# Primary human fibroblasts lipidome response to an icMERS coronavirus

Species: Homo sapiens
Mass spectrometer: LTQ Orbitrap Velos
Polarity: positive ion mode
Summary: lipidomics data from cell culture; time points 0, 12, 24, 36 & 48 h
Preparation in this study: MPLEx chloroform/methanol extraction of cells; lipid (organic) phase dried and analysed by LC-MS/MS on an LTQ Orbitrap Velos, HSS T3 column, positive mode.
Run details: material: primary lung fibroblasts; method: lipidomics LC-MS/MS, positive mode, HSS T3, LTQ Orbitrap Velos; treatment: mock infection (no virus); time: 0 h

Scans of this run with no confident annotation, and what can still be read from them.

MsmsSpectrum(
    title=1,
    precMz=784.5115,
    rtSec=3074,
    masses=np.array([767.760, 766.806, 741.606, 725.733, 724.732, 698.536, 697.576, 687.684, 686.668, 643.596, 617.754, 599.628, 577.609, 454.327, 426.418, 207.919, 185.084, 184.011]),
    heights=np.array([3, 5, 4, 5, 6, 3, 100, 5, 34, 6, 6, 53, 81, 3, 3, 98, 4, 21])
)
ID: Tentative composition C40H76NNaO10P+. This ion alone may not settle the call. Much of the strong signal is not assigned to this ion.

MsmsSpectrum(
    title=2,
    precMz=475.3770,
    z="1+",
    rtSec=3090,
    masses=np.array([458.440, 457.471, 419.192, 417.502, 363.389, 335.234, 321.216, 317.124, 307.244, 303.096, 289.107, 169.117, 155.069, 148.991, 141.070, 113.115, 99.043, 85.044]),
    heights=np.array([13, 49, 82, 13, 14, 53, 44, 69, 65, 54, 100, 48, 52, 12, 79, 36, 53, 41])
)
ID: Composition C30H51O4+; not identified further. This scan alone may not settle the call. Much of the strong signal is not assigned to this ion.

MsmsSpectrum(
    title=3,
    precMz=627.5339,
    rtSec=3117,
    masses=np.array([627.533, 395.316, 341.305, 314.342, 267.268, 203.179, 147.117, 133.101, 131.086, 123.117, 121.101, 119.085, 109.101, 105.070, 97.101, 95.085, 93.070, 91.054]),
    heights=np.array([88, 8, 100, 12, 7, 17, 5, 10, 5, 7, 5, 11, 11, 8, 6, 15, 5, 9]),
    assignment=["precursor", "C24H43O4+", "C21H41O3+", "", "C18H35O+", "C15H23+", "C11H15+", "C10H13+", "C10H11+", "C9H15+", "C9H13+", "C9H11+", "C8H13+", "C8H9+", "C7H13+", "C7H11+", "C7H9+", "C7H7+"]
)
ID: Tentative composition C41H71O4+.

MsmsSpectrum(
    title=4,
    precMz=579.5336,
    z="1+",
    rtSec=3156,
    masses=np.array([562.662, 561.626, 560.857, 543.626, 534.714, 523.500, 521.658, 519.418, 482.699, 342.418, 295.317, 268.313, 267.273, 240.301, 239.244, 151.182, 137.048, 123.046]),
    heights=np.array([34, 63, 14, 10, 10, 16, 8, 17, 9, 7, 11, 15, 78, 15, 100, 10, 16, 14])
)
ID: Composition C37H71O4+; not identified further. This scan alone may not settle the call.

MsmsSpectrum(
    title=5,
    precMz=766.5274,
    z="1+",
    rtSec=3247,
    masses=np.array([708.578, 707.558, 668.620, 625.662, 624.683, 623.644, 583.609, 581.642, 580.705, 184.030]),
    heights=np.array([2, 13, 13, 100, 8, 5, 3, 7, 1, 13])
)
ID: Tentative composition C43H75NO8P+. What was isolated is the M+2 isotope of that ion.

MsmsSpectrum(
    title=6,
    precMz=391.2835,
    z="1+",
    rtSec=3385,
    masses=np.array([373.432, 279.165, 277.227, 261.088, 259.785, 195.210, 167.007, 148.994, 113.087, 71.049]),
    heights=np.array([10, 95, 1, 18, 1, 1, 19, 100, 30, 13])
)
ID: Likely formula C24H38O4 ([M+H]+, ion C24H39O4+). Much of the strong signal is not assigned to this ion.

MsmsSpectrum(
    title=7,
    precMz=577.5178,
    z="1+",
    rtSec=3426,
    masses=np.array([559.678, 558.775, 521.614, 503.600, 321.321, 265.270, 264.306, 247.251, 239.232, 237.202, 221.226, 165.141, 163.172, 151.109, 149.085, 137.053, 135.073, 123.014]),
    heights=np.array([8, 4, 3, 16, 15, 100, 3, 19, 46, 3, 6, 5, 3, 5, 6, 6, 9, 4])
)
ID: Composition C37H69O4+; not identified further. This scan alone may not settle the call.

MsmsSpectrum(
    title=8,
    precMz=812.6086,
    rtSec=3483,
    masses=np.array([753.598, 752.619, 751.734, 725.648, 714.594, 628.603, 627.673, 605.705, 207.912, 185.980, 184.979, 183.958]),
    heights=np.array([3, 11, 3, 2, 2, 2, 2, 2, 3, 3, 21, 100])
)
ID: Tentative composition C46H85NO8P+. What was isolated is the M+2 isotope of that ion.

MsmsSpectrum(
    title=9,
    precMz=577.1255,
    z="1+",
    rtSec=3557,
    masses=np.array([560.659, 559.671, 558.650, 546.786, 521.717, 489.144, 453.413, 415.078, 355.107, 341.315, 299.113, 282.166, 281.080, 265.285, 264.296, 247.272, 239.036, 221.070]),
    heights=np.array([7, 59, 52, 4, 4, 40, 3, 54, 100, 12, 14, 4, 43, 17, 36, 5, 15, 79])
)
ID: Likely siloxane background ion. This scan alone may not settle the call. (p = 0.93)

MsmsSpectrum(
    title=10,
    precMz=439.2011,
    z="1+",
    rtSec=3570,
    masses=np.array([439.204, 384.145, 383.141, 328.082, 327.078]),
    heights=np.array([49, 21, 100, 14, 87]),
    assignment=["precursor", "", "C22H24O4P+ loss of C4H8", "", "C18H16O4P+ loss of C8H16"]
)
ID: Likely formula C26H31O4P ([M+H]+, ion C26H32O4P+). (p = 0.78).
Ranked candidates for C26H31O4P [M+H]+: bis(4-tert-butylphenyl) phenyl phosphate, CC(C)(C)c1ccc(OP(=O)(Oc2ccccc2)Oc2ccc(C(C)(C)C)cc2)cc1: 30%; bis(2-tert-butylphenyl) phenyl phosphate, CC(C)(C)c1ccccc1OP(=O)(Oc1ccccc1)Oc1ccccc1C(C)(C)C: 12%; (2,4-ditert-butylphenyl) diphenyl phosphate, CC(C)(C)c1ccc(OP(=O)(Oc2ccccc2)Oc2ccccc2)c(C(C)(C)C)c1: 3%; something else: 55%

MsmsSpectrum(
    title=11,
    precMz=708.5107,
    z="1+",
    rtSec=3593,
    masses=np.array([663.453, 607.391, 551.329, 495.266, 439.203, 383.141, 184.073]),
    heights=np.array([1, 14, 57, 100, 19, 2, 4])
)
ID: Formula candidates: C44H71NO4P+ (score 0.14, explains 100%).

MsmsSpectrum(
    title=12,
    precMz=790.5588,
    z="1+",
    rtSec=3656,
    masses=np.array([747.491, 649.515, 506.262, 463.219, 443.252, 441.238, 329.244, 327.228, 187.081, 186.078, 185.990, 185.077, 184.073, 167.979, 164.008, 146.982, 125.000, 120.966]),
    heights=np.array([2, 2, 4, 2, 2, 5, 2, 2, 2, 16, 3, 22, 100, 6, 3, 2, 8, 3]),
    assignment=["", "", "", "", "", "", "", "", "", "", "", "", "C5H15NO4P+", "", "", "", "C2H6O4P+", ""]
)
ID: Tentatively the lipid PS 36:1 (C42H80NO10P, [M+H]+). The call may need more than this one scan. (p = 0.58)

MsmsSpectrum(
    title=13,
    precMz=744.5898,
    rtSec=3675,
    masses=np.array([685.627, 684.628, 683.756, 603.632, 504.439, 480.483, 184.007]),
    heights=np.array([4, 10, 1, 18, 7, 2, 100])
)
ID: Formula candidates: C42H83NO7P+ (score 0.64, explains 74%). If right, neutral C42H82NO7P, [M+H]+.

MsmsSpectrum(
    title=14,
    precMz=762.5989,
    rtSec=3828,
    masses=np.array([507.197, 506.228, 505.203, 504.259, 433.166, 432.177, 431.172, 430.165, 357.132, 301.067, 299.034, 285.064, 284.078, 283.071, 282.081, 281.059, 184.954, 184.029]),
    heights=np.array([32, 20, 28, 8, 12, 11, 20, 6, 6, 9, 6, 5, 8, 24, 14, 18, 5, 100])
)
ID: Tentative composition C42H85NO8P+.

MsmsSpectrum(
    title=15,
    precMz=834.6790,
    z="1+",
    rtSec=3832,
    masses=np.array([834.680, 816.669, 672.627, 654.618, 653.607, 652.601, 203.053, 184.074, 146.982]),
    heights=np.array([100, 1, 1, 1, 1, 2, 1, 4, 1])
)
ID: Mass differences fit H2O to 816.669, C6H10O5 to 672.627, C6H12O6 to 654.618.

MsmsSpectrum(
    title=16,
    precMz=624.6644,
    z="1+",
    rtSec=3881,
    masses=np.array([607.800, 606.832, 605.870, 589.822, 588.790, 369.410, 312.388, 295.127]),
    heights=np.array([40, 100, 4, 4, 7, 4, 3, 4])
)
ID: Likely inorganic or metal-containing ion. This scan alone may not settle the call. (p = 0.78)

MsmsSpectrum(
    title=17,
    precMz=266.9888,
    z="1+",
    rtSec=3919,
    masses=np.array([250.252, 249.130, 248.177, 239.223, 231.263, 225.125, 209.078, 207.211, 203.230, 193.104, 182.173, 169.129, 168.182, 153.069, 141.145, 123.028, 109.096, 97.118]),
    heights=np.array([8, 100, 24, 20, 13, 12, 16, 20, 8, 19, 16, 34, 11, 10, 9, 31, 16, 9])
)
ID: Likely inorganic or metal-containing ion. This scan alone may not settle the call. (p = 0.78)

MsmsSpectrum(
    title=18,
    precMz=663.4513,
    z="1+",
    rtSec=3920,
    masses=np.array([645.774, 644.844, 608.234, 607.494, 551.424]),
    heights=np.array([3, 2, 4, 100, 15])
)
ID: Composition C42H64O4P+; not identified further. This scan alone may not settle the call. Much of the strong signal is not assigned to this ion.

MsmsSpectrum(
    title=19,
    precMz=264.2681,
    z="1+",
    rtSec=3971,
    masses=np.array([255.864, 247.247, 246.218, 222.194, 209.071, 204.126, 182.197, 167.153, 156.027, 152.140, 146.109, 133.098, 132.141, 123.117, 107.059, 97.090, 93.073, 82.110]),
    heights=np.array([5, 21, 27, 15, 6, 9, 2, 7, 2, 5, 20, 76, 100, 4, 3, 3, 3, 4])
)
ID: Tentative composition C18H34N+. Possibly formed in the source.

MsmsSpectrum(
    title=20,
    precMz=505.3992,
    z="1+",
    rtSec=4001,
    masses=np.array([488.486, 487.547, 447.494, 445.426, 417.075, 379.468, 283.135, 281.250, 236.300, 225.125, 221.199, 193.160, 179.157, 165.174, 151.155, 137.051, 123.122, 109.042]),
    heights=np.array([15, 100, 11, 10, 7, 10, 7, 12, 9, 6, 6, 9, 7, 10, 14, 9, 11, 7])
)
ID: Tentative composition C30H53N2O4+. This scan alone may not settle the call.

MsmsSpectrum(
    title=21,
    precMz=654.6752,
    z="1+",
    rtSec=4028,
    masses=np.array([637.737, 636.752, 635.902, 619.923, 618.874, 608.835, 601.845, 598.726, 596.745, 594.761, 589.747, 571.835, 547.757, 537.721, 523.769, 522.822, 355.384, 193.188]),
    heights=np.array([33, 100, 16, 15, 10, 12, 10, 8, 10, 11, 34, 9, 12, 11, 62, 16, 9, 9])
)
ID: Likely inorganic or metal-containing ion. (p = 0.65)

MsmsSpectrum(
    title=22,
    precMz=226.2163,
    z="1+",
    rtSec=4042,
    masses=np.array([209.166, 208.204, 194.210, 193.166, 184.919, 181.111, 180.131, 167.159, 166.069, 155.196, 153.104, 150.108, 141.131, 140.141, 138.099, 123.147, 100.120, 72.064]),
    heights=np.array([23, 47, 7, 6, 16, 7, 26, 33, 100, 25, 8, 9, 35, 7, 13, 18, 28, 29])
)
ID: Tentative composition C14H28NO+. Much of the strong signal is not assigned to this ion.

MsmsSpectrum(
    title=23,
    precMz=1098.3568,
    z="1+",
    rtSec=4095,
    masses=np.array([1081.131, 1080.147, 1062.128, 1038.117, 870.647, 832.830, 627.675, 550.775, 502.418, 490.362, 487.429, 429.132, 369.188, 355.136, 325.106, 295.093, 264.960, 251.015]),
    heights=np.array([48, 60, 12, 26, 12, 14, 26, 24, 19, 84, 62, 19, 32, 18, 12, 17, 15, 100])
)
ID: Likely siloxane background ion. This scan alone may not settle the call. (p = 0.93)

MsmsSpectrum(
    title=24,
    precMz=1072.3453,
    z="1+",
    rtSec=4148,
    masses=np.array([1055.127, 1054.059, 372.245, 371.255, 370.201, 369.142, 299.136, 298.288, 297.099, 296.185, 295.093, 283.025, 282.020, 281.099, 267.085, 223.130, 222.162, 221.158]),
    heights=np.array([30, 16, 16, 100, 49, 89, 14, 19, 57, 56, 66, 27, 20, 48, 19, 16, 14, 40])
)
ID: Likely siloxane background ion. This scan alone may not settle the call. (p = 0.93)

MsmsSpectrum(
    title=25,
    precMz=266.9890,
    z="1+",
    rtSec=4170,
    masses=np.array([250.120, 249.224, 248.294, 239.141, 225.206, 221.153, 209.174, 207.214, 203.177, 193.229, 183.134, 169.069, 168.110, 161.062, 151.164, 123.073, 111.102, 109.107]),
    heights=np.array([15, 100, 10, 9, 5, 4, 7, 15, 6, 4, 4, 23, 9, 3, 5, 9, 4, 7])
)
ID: Likely inorganic or metal-containing ion. This scan alone may not settle the call. (p = 0.78)
